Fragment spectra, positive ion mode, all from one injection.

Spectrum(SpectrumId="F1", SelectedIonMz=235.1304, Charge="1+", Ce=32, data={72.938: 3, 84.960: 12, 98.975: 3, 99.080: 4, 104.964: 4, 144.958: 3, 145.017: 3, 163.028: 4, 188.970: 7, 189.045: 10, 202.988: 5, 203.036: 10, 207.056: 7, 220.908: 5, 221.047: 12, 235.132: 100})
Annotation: The ion is C12H20NaO3+. Another ion of the same compound would help confirm this. RT = 582 s

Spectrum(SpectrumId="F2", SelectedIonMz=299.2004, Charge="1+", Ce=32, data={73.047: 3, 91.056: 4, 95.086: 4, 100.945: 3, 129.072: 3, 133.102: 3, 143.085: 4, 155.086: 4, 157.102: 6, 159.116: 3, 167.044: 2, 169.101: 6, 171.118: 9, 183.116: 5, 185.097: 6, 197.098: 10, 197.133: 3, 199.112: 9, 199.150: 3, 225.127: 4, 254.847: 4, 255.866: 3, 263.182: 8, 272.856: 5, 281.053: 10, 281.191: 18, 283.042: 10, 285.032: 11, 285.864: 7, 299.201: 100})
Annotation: The ion is C20H27O2+. This scan alone may not settle the call. The spectrum may be mixed. RT = 583 s

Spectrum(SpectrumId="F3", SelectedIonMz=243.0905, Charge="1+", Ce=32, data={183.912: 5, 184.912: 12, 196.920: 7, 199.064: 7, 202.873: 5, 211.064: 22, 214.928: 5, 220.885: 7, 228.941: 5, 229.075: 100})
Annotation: Likely metal adduct ion. This scan alone may not settle the call. RT = 580 s

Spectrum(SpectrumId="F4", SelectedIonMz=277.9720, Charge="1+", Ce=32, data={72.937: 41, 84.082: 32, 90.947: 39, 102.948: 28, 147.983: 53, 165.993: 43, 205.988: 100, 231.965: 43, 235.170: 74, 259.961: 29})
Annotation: Likely inorganic or metal-containing ion. RT = 583 s

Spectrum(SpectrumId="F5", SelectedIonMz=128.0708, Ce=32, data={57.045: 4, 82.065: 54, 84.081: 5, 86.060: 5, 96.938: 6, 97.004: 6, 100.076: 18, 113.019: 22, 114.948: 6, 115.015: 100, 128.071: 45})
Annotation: The ion is C6H10NO2+. RT = 584 s

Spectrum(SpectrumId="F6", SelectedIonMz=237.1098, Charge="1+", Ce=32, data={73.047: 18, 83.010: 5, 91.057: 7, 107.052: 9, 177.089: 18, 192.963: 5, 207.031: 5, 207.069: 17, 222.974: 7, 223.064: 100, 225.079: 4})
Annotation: Likely siloxane background ion. The spectrum may be mixed. RT = 582 s

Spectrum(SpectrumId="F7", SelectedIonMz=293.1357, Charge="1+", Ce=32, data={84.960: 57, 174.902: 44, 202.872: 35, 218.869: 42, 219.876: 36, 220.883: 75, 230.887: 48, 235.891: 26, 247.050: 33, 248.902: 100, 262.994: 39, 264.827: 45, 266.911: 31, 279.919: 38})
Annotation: Likely inorganic or metal-containing ion. The spectrum may be mixed. RT = 583 s

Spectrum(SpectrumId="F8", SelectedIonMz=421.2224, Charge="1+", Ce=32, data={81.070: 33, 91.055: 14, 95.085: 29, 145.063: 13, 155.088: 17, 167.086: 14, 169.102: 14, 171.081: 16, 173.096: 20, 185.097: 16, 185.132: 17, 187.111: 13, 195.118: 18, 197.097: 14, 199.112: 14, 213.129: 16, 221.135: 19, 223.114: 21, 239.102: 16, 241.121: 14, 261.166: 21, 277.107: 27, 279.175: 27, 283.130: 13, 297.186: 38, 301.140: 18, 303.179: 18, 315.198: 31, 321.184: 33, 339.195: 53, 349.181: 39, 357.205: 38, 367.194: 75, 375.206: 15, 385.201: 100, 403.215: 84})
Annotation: Tentative composition C23H33O7+. RT = 583 s.
Peaks: m/z 81.070 C6H9+; m/z 91.055 C7H7+; m/z 95.085 C7H11+; m/z 167.086 C13H11+; m/z 169.102 C13H13+; m/z 171.081 C12H11O+; m/z 173.096 C12H13O+; m/z 185.097 C13H13O+; m/z 195.118 C15H15+; m/z 197.097 C14H13O+; m/z 199.112 C14H15O+; m/z 277.107 C15H17O5+; m/z 279.175 C20H23O+; m/z 297.186 C20H25O2+; m/z 339.195 C22H27O3+; m/z 349.181 C23H25O3+; m/z 385.201 C23H29O5+
Structure candidates for C23H32O7 [M+H]+, most likely first: Strophadogenin, CC12CCC3C(CCC4(O)CC(O)CCC34C=O)C1(O)CC(O)C2C1=CC(=O)OC1 0.04; CC12CCC3C(CCC4(O)CC(O)CCC34C(=O)O)C1(O)CCC2C1=CC(=O)OC1 0.03; CC12C(O)CC3C(CCC4(O)CC(O)CCC34C=O)C1(O)CCC2C1=CC(=O)OC1 0.03; other 0.90

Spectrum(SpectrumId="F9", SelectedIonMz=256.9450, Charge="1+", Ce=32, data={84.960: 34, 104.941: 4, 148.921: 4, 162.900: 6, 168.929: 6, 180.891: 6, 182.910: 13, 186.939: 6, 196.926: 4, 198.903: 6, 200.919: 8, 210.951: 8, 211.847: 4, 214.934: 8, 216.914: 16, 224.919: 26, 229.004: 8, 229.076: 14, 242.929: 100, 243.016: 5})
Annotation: Likely inorganic or metal-containing ion. The spectrum may be mixed. RT = 582 s

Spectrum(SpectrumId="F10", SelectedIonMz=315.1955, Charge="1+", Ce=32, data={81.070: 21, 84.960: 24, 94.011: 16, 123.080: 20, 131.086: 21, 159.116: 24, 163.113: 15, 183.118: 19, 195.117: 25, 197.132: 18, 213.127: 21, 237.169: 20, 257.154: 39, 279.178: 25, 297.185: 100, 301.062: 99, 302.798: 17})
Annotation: Losses from the precursor: H2O to 297.185. Low-mass fragments fit 123.080 C8H11O+, 81.070 C6H9+. RT = 581 s

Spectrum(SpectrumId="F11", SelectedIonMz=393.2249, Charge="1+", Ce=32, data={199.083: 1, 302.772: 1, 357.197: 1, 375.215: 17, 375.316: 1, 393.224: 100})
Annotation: Tentative composition C20H34NaO6+. RT = 582 s.
Peaks: m/z 375.215 C20H32NaO5+; m/z 393.224 C20H34NaO6+ precursor
Structure candidates for C20H34O6 [M+Na]+, most likely first: grayanotoxin III, CC1(O)CC23CC(O)C4(O)C(CC(O)C4(C)C)C(C)(O)C2CCC1C3O 0.23; CC1(O)CC23CC1CCC2C(C)(O)C1CC(O)C(C)(C)C1(O)C(O)C3O 0.16; Kalmanol, CC1(O)CC2(O)CC(O)C3(O)C(CC(O)C3(C)C)C(C)(O)C3CCC1C32 0.11; other 0.50

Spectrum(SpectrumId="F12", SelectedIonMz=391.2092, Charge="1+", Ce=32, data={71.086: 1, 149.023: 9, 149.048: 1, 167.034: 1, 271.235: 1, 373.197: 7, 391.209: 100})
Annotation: Ion C20H32NaO6+, likely [M+Na]+ of C20H32O6; structure open. This scan alone may not settle the call. RT = 583 s.
Peaks: m/z 71.086 C5H11+; m/z 149.023 C8H5O3+; m/z 167.034 C8H7O4+; m/z 391.209 C20H32NaO6+ precursor
Structure candidates for C20H32O6 [M+Na]+, most likely first: 20-hydroxy-PGE2 (LMFA03010014), O=C(O)CCCC=CCC1C(=O)CC(O)C1C=CC(O)CCCCCO 0.06; 19(R)-hydroxy Prostaglandin E2, CC(O)CCCC(O)C=CC1C(O)CC(=O)C1CC=CCCCC(=O)O 0.05; 15S-hydroperoxy-PGE2, CCCCCC(C=CC1C(O)CC(=O)C1CC=CCCCC(=O)O)OO 0.04; other 0.85

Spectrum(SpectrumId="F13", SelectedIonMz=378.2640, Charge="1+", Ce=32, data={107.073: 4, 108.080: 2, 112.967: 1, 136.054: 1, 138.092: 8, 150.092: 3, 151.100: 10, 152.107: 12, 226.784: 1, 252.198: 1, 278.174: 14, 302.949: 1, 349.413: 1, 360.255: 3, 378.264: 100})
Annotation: The ion is C22H36NO4+. RT = 582 s.
Peaks: m/z 107.073 C7H9N+•; m/z 108.080 C7H10N+; m/z 138.092 C8H12NO+; m/z 150.092 C9H12NO+; m/z 151.100 C9H13NO+•; m/z 152.107 C9H14NO+; m/z 378.264 C22H36NO4+ precursor

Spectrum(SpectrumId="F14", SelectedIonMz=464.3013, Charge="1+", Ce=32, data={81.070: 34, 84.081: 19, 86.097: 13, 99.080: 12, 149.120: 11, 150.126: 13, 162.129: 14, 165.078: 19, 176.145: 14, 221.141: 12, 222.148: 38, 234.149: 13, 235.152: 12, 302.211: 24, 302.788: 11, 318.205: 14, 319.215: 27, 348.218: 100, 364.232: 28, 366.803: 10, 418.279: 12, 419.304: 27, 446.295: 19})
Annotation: Ranked ion formulas (unconfirmed): C26H42NO6+, score 0.70. If C26H42NO6+: fragment formulas: 348.218 C20H30NO4+, 302.211 C19H28NO2+, 234.149 C14H20NO2+, 222.148 C13H20NO2+, 99.080 C6H11O+, 86.097 C5H12N+, 84.081 C5H10N+, 81.070 C6H9+. RT = 582 s

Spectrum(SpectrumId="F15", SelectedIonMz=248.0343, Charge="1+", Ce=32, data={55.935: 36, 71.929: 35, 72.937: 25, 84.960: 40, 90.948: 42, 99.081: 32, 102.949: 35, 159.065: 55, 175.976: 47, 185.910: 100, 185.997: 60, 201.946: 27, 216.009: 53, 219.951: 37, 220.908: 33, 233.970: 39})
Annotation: Likely inorganic or metal-containing ion. RT = 582 s

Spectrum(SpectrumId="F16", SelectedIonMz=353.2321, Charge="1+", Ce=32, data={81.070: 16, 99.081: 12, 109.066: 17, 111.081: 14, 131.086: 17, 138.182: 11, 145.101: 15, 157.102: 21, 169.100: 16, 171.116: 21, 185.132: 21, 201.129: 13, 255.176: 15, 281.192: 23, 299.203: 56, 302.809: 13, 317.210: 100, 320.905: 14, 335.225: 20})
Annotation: Ion C20H33O5+, likely [M+H]+ of C20H32O5; structure open. RT = 582 s

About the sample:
Species: Homo sapiens
Mass spectrometer: Thermo Q Exactive HF-X Orbitrap
Birth outcome: Not-live birth
Clinical group: low semen quality
Material: seminal plasma
Sample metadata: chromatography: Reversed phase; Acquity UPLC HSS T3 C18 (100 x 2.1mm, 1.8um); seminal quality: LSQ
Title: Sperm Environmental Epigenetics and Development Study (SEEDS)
